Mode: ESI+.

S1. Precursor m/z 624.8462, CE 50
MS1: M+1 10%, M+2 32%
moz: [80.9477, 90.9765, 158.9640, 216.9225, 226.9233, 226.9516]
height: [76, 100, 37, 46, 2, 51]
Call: Reads as inorganic or metal-containing ion. It comes off at 8.3 min.

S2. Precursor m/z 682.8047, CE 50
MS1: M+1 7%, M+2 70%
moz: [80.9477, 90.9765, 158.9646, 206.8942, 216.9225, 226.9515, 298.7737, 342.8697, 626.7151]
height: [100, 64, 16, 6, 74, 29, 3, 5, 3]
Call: Reads as inorganic or metal-containing ion. It comes off at 8.3 min.

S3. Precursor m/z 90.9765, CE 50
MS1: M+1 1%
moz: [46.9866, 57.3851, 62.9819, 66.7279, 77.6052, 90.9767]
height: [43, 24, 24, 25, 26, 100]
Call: Reads as inorganic or metal-containing ion. A better scan would help confirm this. It comes off at 8.3 min.

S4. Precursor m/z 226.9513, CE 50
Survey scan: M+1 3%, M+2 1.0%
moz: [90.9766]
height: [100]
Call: Probably not a sample metabolite as such: salt cluster ion, C3HO4F3Na3+. A better scan would help confirm this. It comes off at 8.3 min.

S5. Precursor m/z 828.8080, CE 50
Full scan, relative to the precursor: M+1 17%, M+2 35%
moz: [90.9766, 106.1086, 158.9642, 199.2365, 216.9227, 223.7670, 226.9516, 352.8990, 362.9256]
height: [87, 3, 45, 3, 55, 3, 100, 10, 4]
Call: Probably not a sample metabolite as such: salt cluster ion, C11H11O22ClNa13+. It comes off at 8.3 min.

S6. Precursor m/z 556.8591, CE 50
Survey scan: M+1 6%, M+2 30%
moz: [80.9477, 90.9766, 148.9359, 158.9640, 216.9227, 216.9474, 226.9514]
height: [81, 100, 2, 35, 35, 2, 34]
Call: Reads as inorganic or metal-containing ion. It comes off at 8.3 min.

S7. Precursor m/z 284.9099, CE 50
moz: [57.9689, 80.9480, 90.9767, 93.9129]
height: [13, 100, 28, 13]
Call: Probably not a sample metabolite as such: salt cluster ion, C3H3O6ClNa5+. It comes off at 8.3 min.

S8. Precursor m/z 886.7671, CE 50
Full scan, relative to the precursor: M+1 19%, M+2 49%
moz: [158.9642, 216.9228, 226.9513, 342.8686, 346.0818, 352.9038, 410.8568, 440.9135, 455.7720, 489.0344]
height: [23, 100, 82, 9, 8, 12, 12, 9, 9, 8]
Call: Probably not a sample metabolite as such: salt cluster ion, C11H11O22Cl2Na14+. It comes off at 8.3 min.

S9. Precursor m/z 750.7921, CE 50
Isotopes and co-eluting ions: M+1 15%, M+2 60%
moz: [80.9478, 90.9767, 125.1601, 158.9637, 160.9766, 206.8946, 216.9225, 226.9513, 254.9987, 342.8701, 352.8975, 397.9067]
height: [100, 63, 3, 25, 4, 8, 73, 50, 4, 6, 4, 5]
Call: Probably not a sample metabolite as such: salt cluster ion, C9H9O18Cl2Na12+. It comes off at 8.3 min.

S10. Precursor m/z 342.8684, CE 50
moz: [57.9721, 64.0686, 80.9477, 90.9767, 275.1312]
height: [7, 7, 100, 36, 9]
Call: Probably not a sample metabolite as such: salt cluster ion, C3H3O6Cl2Na6+. It comes off at 8.3 min.

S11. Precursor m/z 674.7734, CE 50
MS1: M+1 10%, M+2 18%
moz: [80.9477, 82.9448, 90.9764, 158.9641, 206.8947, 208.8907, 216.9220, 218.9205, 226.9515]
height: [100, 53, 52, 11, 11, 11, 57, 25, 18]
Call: Reads as inorganic or metal-containing ion. It comes off at 8.3 min.

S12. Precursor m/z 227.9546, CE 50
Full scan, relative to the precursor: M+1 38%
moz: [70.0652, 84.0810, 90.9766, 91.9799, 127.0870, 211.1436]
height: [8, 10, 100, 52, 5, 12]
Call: No annotation. It comes off at 8.3 min.

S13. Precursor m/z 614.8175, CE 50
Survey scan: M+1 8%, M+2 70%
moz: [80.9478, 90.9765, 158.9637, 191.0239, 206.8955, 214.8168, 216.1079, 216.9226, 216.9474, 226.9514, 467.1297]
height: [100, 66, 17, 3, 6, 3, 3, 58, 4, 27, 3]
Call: Reads as inorganic or metal-containing ion. It comes off at 8.3 min.

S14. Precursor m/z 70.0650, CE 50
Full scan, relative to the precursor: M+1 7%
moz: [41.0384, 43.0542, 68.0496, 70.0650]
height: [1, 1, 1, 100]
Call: Composition C4H8N+; not identified further. May be an in-source fragment. It comes off at 8.3 min.
Peaks:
  41.0384: C3H5+
  43.0542: C3H7+
  70.0650: C4H8N+ precursor

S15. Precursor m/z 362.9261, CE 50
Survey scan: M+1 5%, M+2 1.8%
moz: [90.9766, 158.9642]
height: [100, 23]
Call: Probably not a sample metabolite as such: salt cluster ion, C5H5O10Na6+. It comes off at 8.3 min.

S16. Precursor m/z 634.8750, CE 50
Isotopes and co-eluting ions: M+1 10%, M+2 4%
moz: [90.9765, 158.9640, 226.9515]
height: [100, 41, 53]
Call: Reads as inorganic or metal-containing ion. It comes off at 8.3 min.

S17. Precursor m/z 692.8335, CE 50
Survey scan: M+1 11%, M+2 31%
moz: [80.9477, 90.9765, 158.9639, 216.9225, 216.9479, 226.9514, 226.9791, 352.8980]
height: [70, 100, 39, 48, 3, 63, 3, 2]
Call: Reads as inorganic or metal-containing ion. It comes off at 8.3 min.

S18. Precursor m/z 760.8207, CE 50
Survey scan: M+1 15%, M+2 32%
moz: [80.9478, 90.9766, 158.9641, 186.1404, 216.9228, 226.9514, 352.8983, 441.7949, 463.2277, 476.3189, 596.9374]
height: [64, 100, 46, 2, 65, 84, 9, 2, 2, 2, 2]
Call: Probably not a sample metabolite as such: salt cluster ion, C10H10O20ClNa12+. It comes off at 8.3 min.

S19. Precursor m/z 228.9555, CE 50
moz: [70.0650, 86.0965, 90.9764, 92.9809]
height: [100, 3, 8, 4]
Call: Reads as inorganic or metal-containing ion. A better scan would help confirm this. The spectrum may be mixed. It comes off at 8.3 min.

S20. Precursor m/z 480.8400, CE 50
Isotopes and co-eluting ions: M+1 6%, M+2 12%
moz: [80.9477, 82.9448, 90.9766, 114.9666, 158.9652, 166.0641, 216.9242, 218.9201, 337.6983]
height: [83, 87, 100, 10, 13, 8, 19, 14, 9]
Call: Reads as inorganic or metal-containing ion. It comes off at 8.3 min.

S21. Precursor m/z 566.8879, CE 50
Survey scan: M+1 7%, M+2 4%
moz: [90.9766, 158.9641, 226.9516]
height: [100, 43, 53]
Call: Reads as inorganic or metal-containing ion. It comes off at 8.3 min.

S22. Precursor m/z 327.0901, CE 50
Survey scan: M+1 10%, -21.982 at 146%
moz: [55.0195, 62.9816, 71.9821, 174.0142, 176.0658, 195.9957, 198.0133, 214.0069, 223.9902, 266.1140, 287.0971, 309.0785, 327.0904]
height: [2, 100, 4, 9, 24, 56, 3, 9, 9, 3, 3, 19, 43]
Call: Ion formula probably C12H21N2NaO3PS+. This ion alone may not settle the call. It comes off at 8.3 min.

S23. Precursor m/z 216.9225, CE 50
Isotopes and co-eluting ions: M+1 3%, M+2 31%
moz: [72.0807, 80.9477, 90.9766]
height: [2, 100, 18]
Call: Probably not a sample metabolite as such: salt cluster ion, C2H2O4ClNa4+. It comes off at 8.3 min.

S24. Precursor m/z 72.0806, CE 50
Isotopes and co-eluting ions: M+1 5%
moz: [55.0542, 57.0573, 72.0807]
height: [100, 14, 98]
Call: Composition C4H10N+; not identified further. May be an in-source fragment. It comes off at 8.3 min.
Peaks:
  55.0542: C4H7+
  72.0807: C4H10N+ precursor

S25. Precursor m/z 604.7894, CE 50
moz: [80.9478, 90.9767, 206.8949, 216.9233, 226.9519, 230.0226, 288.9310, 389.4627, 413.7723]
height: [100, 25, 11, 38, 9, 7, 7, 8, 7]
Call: Reads as inorganic or metal-containing ion. It comes off at 8.3 min.

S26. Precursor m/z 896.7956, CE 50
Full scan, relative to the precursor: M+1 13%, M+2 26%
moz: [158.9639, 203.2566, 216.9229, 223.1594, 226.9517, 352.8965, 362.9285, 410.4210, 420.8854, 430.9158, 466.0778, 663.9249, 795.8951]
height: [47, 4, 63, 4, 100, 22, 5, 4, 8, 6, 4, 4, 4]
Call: Probably not a sample metabolite as such: salt cluster ion, C12H12O24ClNa14+. It comes off at 8.3 min.

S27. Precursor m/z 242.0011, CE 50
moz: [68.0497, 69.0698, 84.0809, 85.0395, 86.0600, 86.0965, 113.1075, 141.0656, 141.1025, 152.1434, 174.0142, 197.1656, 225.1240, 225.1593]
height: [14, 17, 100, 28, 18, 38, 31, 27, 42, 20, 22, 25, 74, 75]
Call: Not annotated. The spectrum may be mixed. It comes off at 8.3 min.

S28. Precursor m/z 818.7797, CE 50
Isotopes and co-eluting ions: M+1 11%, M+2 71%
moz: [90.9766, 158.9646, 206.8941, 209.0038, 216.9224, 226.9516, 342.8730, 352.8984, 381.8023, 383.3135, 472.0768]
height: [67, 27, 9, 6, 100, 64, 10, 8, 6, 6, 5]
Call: Probably not a sample metabolite as such: salt cluster ion, C10H10O20Cl2Na13+. It comes off at 8.3 min.

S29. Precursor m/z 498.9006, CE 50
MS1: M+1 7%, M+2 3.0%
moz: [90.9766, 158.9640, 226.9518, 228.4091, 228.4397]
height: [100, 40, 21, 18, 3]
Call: Probably not a sample metabolite as such: salt cluster ion, C7H3O10F6Na6+. It comes off at 8.3 min.

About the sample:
Source: Escherichia coli
Instrument: Thermo Orbitrap Exploris 240
Strain: clinical isolate
Dose: 4x MIC
Material: culture supernatant
Time: 2 h
Title: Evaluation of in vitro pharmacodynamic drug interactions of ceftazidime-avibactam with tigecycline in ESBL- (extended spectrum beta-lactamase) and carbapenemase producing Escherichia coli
